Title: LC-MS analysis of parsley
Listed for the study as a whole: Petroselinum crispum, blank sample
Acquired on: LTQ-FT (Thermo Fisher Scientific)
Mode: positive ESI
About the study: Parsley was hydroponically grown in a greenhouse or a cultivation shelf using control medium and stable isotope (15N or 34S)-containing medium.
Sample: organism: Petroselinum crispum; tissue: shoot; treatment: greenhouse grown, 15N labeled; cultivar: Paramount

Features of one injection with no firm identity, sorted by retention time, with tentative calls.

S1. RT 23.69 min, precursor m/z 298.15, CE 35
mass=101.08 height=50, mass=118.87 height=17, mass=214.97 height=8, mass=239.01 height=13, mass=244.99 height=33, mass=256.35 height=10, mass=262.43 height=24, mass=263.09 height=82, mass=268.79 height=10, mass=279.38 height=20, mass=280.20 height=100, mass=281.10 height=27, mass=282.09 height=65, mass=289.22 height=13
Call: Ion formula probably C11H24NO8+. The call may need more than this one scan.

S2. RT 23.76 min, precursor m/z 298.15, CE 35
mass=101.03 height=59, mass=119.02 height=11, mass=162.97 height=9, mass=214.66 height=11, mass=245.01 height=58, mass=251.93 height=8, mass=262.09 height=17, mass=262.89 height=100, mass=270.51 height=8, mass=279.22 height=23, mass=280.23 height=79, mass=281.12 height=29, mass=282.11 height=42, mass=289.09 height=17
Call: Ion formula probably C11H24NO8+. The call may need more than this one scan.

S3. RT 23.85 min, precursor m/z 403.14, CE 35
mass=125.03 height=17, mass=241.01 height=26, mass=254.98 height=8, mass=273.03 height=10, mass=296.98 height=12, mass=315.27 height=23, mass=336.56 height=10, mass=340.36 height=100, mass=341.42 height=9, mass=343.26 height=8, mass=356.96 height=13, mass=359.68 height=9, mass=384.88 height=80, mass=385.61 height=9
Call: Ion formula probably C16H23N2O10+. The call may need more than this one scan.

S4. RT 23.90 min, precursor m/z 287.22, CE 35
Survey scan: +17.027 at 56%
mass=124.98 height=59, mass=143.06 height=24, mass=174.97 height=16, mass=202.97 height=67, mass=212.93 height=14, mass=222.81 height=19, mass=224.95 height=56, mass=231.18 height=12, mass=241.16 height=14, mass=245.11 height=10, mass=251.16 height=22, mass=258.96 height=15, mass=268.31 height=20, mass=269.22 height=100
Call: Ion formula probably C16H31O4+. The call may need more than this one scan.

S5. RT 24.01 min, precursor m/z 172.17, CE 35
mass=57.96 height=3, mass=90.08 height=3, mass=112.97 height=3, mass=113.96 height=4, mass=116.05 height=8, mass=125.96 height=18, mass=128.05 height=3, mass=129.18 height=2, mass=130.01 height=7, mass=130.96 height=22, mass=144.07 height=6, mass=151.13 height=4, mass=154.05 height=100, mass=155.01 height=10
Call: Ion formula probably C10H22NO+. The call may need more than this one scan.

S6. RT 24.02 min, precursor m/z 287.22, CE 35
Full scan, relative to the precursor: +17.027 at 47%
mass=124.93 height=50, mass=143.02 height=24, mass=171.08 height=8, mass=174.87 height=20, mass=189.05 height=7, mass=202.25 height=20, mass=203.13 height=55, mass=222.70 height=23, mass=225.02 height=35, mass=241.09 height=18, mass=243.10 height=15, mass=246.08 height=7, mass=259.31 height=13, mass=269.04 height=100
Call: Ion formula probably C16H31O4+. The call may need more than this one scan.

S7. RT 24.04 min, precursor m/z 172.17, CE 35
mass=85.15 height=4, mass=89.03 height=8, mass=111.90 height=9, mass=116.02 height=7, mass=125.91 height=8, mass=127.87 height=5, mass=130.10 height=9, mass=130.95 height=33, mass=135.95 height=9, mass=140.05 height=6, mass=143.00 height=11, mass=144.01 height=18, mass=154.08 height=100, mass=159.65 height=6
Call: Ion formula probably C10H22NO+. This scan alone may not settle the call.

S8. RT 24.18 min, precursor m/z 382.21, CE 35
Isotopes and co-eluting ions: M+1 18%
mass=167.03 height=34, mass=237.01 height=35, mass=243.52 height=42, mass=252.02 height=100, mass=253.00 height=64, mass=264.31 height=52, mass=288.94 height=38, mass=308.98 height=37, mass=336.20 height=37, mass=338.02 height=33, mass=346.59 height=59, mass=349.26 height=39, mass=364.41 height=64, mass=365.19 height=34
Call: Ion formula probably C16H32NO9+. The call may need more than this one scan.

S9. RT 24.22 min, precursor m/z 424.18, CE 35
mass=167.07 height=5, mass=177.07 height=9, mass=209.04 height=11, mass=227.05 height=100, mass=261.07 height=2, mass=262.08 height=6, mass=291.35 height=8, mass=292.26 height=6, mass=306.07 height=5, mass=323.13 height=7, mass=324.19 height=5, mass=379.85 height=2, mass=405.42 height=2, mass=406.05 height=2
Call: Ion formula probably C17H30NO11+. The call may need more than this one scan. Confidence 0.78.
Ranked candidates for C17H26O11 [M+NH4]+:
- 11% COc1cc(C(O)C(O)CO)cc(OC)c1OC1OC(CO)C(O)C(O)C1O
- 9% COc1cc(C(O)C(CO)OC2OC(CO)C(O)C(O)C2O)cc(OC)c1O
- 9% COc1cc(C(OC2OC(CO)C(O)C(O)C2O)C(O)CO)cc(OC)c1O
- 71% other

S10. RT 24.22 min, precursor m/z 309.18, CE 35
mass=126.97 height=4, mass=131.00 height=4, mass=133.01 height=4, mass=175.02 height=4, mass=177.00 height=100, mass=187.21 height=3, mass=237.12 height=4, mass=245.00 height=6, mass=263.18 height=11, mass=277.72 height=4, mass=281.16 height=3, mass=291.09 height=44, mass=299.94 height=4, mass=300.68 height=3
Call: Ion formula probably C16H25N2O4+. The call may need more than this one scan.

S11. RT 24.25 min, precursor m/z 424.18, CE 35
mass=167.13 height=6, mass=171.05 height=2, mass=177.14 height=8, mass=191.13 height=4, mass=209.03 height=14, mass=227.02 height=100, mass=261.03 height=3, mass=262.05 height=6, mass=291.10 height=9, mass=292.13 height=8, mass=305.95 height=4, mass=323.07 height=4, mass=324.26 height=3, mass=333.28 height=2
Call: Ion formula probably C17H30NO11+. The call may need more than this one scan.

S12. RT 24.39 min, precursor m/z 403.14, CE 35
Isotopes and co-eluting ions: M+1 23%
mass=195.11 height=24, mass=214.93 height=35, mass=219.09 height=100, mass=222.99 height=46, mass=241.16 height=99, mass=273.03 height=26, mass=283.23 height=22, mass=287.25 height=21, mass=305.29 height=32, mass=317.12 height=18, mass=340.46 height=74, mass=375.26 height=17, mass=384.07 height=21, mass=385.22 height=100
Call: Ion formula probably C16H23N2O10+. The call may need more than this one scan.

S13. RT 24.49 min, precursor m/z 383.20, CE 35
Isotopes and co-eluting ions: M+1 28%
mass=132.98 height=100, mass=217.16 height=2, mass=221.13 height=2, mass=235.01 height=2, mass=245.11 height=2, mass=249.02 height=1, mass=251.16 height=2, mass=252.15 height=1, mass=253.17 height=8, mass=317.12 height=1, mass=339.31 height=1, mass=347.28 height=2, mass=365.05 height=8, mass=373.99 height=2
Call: Ion formula probably C18H32NaO7+. The call may need more than this one scan.

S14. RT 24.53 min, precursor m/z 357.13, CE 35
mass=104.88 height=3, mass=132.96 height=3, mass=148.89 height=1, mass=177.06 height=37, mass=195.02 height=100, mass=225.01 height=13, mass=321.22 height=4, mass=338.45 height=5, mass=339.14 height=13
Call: Ion formula probably C20H21O6+. The call may need more than this one scan.

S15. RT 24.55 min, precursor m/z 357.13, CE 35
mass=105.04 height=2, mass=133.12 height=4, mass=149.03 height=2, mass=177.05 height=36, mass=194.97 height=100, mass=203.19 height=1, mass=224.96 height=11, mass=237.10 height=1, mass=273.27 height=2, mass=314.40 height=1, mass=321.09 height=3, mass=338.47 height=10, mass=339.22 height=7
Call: Ion formula probably C20H21O6+. The call may need more than this one scan.
